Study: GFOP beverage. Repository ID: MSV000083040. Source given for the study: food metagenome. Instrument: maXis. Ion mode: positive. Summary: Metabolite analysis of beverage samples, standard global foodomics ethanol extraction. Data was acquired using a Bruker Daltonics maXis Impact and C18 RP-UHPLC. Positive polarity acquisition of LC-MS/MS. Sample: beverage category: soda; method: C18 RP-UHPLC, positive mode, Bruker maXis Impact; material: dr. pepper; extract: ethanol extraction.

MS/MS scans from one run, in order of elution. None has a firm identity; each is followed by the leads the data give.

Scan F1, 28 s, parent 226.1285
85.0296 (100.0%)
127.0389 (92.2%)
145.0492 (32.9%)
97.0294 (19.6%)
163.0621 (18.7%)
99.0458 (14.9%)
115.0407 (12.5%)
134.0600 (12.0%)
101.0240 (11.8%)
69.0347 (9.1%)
Ion formula probably C8H20NO6+. The call may need more than this one scan. Estimated probability 0.72.
Chance of each structure for C8H16O6 [M+NH4]+: 28% Eleutheroside C, CCOC1OC(CO)C(O)C(O)C1O; 8% Ethyl beta-d-galactofuranoside, CCOC1OC(C(O)CO)C(O)C1O; 64% not listed
Fragment ions: 69.0347 = C4H5O+; 85.0296 = C4H5O2+; 97.0294 = C5H5O2+; 101.0240 = C4H5O3+; 127.0389 = C6H7O3+ (loss of C2H13NO3); 145.0492 = C6H9O4+ (loss of C2H11NO2)

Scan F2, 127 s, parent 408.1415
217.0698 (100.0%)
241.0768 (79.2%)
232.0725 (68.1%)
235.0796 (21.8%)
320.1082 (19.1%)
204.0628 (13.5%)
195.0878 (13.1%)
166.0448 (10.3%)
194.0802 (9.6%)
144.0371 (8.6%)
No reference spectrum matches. Candidate ion formulas, none certain: C19H26N3O3S2+ 0.43.

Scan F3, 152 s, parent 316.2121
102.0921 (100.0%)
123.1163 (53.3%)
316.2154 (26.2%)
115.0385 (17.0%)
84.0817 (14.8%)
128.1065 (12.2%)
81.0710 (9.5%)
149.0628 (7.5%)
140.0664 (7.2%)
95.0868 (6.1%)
C16H30NO5+; most likely C16H29NO5 as [M+H]+. No structure assigned. Likely class: Fatty Acyls. Estimated probability 0.90.
Chance of each structure for C16H29NO5 [M+H]+: 11% COC(=O)CCC(=O)OCCN1C(C)(C)CC(O)CC1(C)C; 3% CC1(C)CC(OC(=O)CCCC(=O)O)CC(C)(C)N1CCO (in silico); 3% COC(=O)CCC(=O)OC1CC(C)(C)N(CCO)C(C)(C)C1 (in silico); 83% not listed
Fragment ions: 81.0710 = C6H9+; 84.0817 = C5H10N+; 95.0868 = C7H11+; 102.0921 = C5H12NO+; 115.0385 = C5H7O3+; 123.1163 = C9H15+; 128.1065 = C7H14NO+; 316.2154 = C16H30NO5+ precursor

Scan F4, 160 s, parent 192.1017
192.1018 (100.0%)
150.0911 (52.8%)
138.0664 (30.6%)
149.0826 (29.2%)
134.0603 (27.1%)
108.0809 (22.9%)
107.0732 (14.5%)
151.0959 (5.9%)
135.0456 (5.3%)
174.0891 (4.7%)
Ion formula probably C11H14NO2+. The call may need more than this one scan. Estimated probability 0.63.
Fragment ions: 107.0732 = C7H9N+•; 108.0809 = C7H10N+ (loss of C4H4O2); 134.0603 = C8H8NO+ (loss of C3H6O); 150.0911 = C9H12NO+ (loss of C2H2O); 192.1018 = C11H14NO2+ precursor

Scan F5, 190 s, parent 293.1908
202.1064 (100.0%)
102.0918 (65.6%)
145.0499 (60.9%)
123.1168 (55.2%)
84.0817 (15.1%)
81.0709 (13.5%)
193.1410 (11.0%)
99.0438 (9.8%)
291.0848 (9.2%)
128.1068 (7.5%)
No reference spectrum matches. Formula: undetermined. Low-mass fragments fit 123.1168 C9H15+, 102.0918 C5H12NO+, 84.0817 C5H10N+, 81.0709 C6H9+.

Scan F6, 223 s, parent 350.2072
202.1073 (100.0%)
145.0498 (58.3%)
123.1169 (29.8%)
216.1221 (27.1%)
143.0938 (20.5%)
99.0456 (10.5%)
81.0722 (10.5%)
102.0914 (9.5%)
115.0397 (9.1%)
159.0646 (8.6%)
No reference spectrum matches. Candidate ion formulas, none certain: C18H28N3O4+ 0.30. Low-mass fragments fit 123.1169 C9H15+, 115.0397 C5H7O3+.

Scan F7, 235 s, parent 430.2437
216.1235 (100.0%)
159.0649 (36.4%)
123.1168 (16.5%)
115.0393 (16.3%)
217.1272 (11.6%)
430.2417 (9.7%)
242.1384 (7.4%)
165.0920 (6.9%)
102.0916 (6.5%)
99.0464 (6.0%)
[M+H]+ of C21H35NO8, probably COC(=O)CCC(=O)OCCN1C(C)(C)CC(OC(=O)CCC(=O)OC)CC1(C)C. Likely class: Carboxylic acids and derivatives. Estimated probability 0.78.
Chance of each structure for C21H35NO8 [M+H]+: 78% COC(=O)CCC(=O)OCCN1C(C)(C)CC(OC(=O)CCC(=O)OC)CC1(C)C; 22% not listed
Fragment ions: 102.0916 = C5H12NO+; 115.0393 = C5H7O3+ from *C(=O)CCC(=O)OC; 123.1168 = C9H15+; 159.0649 = C7H11O4+ from *CCOC(=O)CCC(=O)OC; 165.0920 = C10H13O2+; 216.1235 = C10H18NO4+; 242.1384 = C12H20NO4+; 430.2417 = C21H36NO8+ precursor

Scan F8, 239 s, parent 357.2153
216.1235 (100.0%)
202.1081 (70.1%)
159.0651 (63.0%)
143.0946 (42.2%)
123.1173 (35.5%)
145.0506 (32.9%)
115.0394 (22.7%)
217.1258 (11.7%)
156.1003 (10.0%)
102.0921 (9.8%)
Likely magnesium adduct ion: MgC17H34N2O2Cl+. Estimated probability 0.51.

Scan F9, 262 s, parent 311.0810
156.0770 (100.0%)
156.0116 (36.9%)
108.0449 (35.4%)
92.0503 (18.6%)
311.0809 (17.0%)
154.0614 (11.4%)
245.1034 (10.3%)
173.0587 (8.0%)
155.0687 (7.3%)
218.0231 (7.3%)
[M+H]+ of C12H14N4O4S, probably Sulfadimethoxine, COc1cc(NS(=O)(=O)c2ccc(N)cc2)nc(OC)n1. Likely class: Benzene and substituted derivatives. Estimated probability 0.79.
Chance of each structure for C12H14N4O4S [M+H]+: 79% Sulfadimethoxine, COc1cc(NS(=O)(=O)c2ccc(N)cc2)nc(OC)n1; 9% sulphamoprine, COc1cc(OC)nc(NS(=O)(=O)c2ccc(N)cc2)n1; 5% Sulfadoxine, COc1ncnc(NS(=O)(=O)c2ccc(N)cc2)c1OC; 7% not listed
Fragment ions: 92.0503 = C6H6N+ from *c1ccc(N)cc1; 108.0449 = C6H6NO+; 154.0614 = C6H8N3O2+ from *Nc1cc(OC)nc(OC)n1; 156.0116 = C6H6NO2S+ from *S(=O)(=O)c1ccc(N)cc1; 156.0770 = C6H10N3O2+ from *Nc1cc(OC)nc(OC)n1; 218.0231 = C6H8N3O4S+ from *S(=O)(=O)Nc1cc(OC)nc(OC)n1; 245.1034 = C12H13N4O2+ (loss of H2O2S); 311.0809 = C12H15N4O4S+ precursor

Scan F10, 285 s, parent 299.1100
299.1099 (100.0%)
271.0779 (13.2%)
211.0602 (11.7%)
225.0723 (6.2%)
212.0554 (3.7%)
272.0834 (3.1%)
The ion is C12H20NaO7+. This ion alone may not settle the call.

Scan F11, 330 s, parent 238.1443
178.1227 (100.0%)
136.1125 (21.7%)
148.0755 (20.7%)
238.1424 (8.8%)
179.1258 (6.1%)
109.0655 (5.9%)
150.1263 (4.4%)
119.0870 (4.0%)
C13H20NO3+; most likely C13H19NO3 as [M+H]+. No structure assigned. Estimated probability 0.86.
Fragment ions: 109.0655 = C7H9O+; 136.1125 = C9H14N+; 148.0755 = C9H10NO+ (loss of C4H10O2); 178.1227 = C11H16NO+ (loss of C2H4O2); 238.1424 = C13H20NO3+ precursor

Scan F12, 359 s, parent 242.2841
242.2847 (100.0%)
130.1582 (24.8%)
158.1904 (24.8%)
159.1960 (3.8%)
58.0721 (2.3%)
The ion is C16H36N+.

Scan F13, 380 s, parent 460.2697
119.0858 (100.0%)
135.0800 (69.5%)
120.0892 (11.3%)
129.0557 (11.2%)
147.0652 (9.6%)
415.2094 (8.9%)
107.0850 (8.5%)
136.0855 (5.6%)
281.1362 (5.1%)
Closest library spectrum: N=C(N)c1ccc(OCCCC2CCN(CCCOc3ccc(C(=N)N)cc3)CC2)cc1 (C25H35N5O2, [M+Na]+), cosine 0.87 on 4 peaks; too weak to name it. Formula: undetermined. Low-mass fragments fit 129.0557 C6H9O3+, 119.0858 C9H11+, 107.0850 C8H11+.

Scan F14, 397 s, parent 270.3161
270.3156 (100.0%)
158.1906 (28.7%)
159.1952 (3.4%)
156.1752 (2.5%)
[M]+ of C18H40N, probably Dimethyldioctylammonium, CCCCCCCC[N+](C)(C)CCCCCCCC. Likely class: Organonitrogen compounds. Estimated probability 0.83.
Chance of each structure for C18H40N [M]+: 83% Dimethyldioctylammonium, CCCCCCCC[N+](C)(C)CCCCCCCC; 17% not listed
Fragment ions: 156.1752 = C10H22N+; 158.1906 = C10H24N+; 270.3156 = C18H40N+ precursor

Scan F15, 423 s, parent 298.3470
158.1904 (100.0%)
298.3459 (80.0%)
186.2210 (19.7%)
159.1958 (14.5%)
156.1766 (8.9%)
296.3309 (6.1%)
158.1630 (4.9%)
Ion formula probably C20H44N+. The call may need more than this one scan. Estimated probability 0.64.
Fragment ions: 158.1904 = C10H24N+; 298.3459 = C20H44N+ precursor

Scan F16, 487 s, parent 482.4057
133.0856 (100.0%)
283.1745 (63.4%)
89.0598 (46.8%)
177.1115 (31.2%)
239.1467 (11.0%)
Tentatively CCCCCCCCCCCCCOCCOCCOCCOCCOCCOCCO or a related isomer (C25H52O7, [M+NH4]+). Likely class: Organooxygen compounds. Estimated probability 0.50.
Chance of each structure for C25H52O7 [M+NH4]+: 50% CCCCCCCCCCCCCOCCOCCOCCOCCOCCOCCO; 50% not listed
Fragment ions: 283.1745 = C12H27O7+

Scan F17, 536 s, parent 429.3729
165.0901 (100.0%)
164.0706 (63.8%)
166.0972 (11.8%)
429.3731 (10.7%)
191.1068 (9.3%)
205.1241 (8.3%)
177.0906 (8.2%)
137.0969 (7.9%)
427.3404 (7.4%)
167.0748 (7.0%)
Ion formula probably C29H49O2+. The call may need more than this one scan.

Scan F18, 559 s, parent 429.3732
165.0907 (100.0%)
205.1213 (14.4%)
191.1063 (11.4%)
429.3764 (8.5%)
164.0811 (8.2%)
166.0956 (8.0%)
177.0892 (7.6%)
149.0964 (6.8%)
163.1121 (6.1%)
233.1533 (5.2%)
C29H49O2+; most likely C29H48O2 as [M+H]+. No structure assigned. Likely class: Prenol lipids. Estimated probability 0.73.
Chance of each structure for C29H48O2 [M+H]+: 30% C=C(C)CCCC(C)CCCC(C)CCCC1(C)CCc2c(C)c(O)c(C)c(C)c2O1; 3% C=C(C)C(CCC(C)CCCC(C)C)CCC1(C)CCc2c(C)c(O)c(C)c(C)c2O1; 67% not listed
Fragment ions: 149.0964 = C10H13O+; 163.1121 = C11H15O+; 165.0907 = C10H13O2+; 191.1063 = C12H15O2+; 233.1533 = C15H21O2+; 429.3764 = C29H49O2+ precursor

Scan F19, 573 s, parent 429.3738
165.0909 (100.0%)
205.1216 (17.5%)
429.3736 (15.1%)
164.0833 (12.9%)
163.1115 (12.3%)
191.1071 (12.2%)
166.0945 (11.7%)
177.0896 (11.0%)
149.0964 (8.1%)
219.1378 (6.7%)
C29H49O2+; most likely C29H48O2 as [M+H]+. No structure assigned. Likely class: Prenol lipids. Estimated probability 0.73.
Chance of each structure for C29H48O2 [M+H]+: 30% C=C(C)CCCC(C)CCCC(C)CCCC1(C)CCc2c(C)c(O)c(C)c(C)c2O1; 3% C=C(C)C(CCC(C)CCCC(C)C)CCC1(C)CCc2c(C)c(O)c(C)c(C)c2O1; 67% not listed
Fragment ions: 149.0964 = C10H13O+; 163.1115 = C11H15O+; 164.0833 = C10H12O2+•; 165.0909 = C10H13O2+; 191.1071 = C12H15O2+; 219.1378 = C14H19O2+; 429.3736 = C29H49O2+ precursor

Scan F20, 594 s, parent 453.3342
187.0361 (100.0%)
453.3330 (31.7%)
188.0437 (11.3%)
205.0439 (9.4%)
Ion formula probably C28H46NaO3+. Estimated probability 0.58.
Chance of each structure for C28H46O3 [M+Na]+: 11% Cc1c(O)cc2c(c1C=O)OC(C)(CCCC(C)CCCC(C)CCCC(C)C)CC2; 10% Cc1cc(O)c(C=O)c2c1OC(C)(CCCC(C)CCCC(C)CCCC(C)C)CC2; 6% CC(=O)c1c(O)ccc2c1OC(C)(CCCC(C)CCCC(C)CCCC(C)C)CC2; 4% CC(=O)c1cc2c(cc1O)OC(C)(CCCC(C)CCCC(C)CCCC(C)C)CC2; 69% not listed
Fragment ions: 187.0361 = C9H8NaO3+; 453.3330 = C28H46NaO3+ precursor

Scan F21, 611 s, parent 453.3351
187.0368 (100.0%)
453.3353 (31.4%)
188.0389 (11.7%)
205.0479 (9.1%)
Ion formula probably C28H46NaO3+. Estimated probability 0.58.
Chance of each structure for C28H46O3 [M+Na]+: 11% Cc1c(O)cc2c(c1C=O)OC(C)(CCCC(C)CCCC(C)CCCC(C)C)CC2; 10% Cc1cc(O)c(C=O)c2c1OC(C)(CCCC(C)CCCC(C)CCCC(C)C)CC2; 6% CC(=O)c1c(O)ccc2c1OC(C)(CCCC(C)CCCC(C)CCCC(C)C)CC2; 4% CC(=O)c1cc2c(cc1O)OC(C)(CCCC(C)CCCC(C)CCCC(C)C)CC2; 69% not listed
Fragment ions: 187.0368 = C9H8NaO3+; 453.3353 = C28H46NaO3+ precursor

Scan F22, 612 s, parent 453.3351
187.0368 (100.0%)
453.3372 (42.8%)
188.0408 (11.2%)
Ion formula probably C28H46NaO3+. Estimated probability 0.58.
Chance of each structure for C28H46O3 [M+Na]+: 11% Cc1c(O)cc2c(c1C=O)OC(C)(CCCC(C)CCCC(C)CCCC(C)C)CC2; 10% Cc1cc(O)c(C=O)c2c1OC(C)(CCCC(C)CCCC(C)CCCC(C)C)CC2; 6% CC(=O)c1c(O)ccc2c1OC(C)(CCCC(C)CCCC(C)CCCC(C)C)CC2; 4% CC(=O)c1cc2c(cc1O)OC(C)(CCCC(C)CCCC(C)CCCC(C)C)CC2; 69% not listed
Fragment ions: 187.0368 = C9H8NaO3+; 453.3372 = C28H46NaO3+ precursor

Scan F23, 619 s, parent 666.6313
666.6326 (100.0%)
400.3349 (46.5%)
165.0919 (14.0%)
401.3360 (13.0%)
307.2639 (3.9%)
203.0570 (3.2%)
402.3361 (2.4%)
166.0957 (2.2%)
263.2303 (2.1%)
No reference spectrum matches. Candidate ion formulas, none certain: C42H85NO2P+ 0.12.

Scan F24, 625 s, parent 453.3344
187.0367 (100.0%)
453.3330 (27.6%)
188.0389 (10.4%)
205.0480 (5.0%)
Ion formula probably C28H46NaO3+. Estimated probability 0.58.
Chance of each structure for C28H46O3 [M+Na]+: 11% Cc1c(O)cc2c(c1C=O)OC(C)(CCCC(C)CCCC(C)CCCC(C)C)CC2; 10% Cc1cc(O)c(C=O)c2c1OC(C)(CCCC(C)CCCC(C)CCCC(C)C)CC2; 6% CC(=O)c1c(O)ccc2c1OC(C)(CCCC(C)CCCC(C)CCCC(C)C)CC2; 4% CC(=O)c1cc2c(cc1O)OC(C)(CCCC(C)CCCC(C)CCCC(C)C)CC2; 69% not listed
Fragment ions: 187.0367 = C9H8NaO3+; 453.3330 = C28H46NaO3+ precursor

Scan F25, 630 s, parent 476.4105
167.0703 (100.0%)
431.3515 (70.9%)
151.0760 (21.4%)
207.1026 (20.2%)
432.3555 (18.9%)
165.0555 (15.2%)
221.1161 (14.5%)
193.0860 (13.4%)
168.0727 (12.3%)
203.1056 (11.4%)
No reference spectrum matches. Candidate ion formulas, none certain: C30H54NO3+ 0.71. Top candidate: [M+H]+ of C30H53NO3. Assuming C30H54NO3+: main product ions: 431.3515 C28H47O3+, 207.1026 C12H15O3+, 193.0860 C11H13O3+, 167.0703 C9H11O3+, 165.0555 C9H9O3+, 151.0760 C9H11O2+.

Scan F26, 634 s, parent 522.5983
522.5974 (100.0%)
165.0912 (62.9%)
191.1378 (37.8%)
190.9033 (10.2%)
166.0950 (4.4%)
The ion is C36H76N+. This scan alone may not settle the call. Much of the strong signal is not assigned to this ion.

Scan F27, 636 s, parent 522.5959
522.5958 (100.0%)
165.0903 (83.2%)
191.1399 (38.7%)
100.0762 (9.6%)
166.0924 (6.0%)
Ion formula probably C36H76N+. This scan alone may not settle the call. Much of the strong signal is not assigned to this ion.

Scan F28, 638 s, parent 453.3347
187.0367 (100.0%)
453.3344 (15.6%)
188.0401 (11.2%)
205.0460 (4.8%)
Ion formula probably C28H46NaO3+. Estimated probability 0.58.
Chance of each structure for C28H46O3 [M+Na]+: 11% Cc1c(O)cc2c(c1C=O)OC(C)(CCCC(C)CCCC(C)CCCC(C)C)CC2; 10% Cc1cc(O)c(C=O)c2c1OC(C)(CCCC(C)CCCC(C)CCCC(C)C)CC2; 6% CC(=O)c1c(O)ccc2c1OC(C)(CCCC(C)CCCC(C)CCCC(C)C)CC2; 4% CC(=O)c1cc2c(cc1O)OC(C)(CCCC(C)CCCC(C)CCCC(C)C)CC2; 69% not listed
Fragment ions: 187.0367 = C9H8NaO3+; 453.3344 = C28H46NaO3+ precursor

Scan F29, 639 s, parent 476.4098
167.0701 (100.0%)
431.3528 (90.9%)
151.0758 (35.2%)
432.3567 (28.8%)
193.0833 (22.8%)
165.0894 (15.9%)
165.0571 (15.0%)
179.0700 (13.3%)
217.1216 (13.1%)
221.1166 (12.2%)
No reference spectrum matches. Candidate ion formulas, none certain: C30H54NO3+ 0.66. Top candidate: [M+H]+ of C30H53NO3. Assuming C30H54NO3+: assigned ions: 431.3528 C28H47O3+, 179.0700 C10H11O3+, 167.0701 C9H11O3+, 151.0758 C9H11O2+. Mass differences fit C2H7N to 431.3528.

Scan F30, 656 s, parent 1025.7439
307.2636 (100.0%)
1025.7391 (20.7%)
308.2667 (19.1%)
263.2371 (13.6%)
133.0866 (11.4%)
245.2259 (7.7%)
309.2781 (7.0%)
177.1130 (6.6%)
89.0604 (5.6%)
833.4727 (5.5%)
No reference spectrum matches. Formula: undetermined. Low-mass fragments fit 89.0604 C4H9O2+.

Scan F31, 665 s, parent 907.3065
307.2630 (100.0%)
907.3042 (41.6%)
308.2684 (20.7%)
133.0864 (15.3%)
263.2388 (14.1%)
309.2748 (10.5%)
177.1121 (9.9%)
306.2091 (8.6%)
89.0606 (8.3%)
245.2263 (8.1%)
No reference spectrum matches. Formula: undetermined. Low-mass fragments fit 89.0606 C4H9O2+.

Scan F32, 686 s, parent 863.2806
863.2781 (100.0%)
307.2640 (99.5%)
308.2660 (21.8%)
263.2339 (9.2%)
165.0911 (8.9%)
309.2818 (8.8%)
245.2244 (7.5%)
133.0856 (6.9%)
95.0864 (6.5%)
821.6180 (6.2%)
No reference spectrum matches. Formula: undetermined. Low-mass fragments fit 95.0864 C7H11+.

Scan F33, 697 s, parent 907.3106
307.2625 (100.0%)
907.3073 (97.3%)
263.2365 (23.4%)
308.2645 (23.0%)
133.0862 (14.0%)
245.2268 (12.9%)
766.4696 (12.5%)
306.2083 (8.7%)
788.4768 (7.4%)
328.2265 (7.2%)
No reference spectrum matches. Formula: undetermined.

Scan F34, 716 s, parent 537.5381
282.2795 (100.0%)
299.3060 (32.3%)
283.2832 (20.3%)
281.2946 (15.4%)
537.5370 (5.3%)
Tentatively N-[2-(hexadecanoylamino)ethyl]hexadecanamide, CCCCCCCCCCCCCCCC(=O)NCCNC(=O)CCCCCCCCCCCCCCC or a related isomer (C34H68N2O2, [M+H]+). Likely class: Fatty Acyls. Estimated probability 0.68.
Chance of each structure for C34H68N2O2 [M+H]+: 68% N-[2-(hexadecanoylamino)ethyl]hexadecanamide, CCCCCCCCCCCCCCCC(=O)NCCNC(=O)CCCCCCCCCCCCCCC; 32% not listed
Fragment ions: 281.2946 = C18H37N2+; 282.2795 = C18H36NO+; 299.3060 = C18H39N2O+; 537.5370 = C34H69N2O2+ precursor
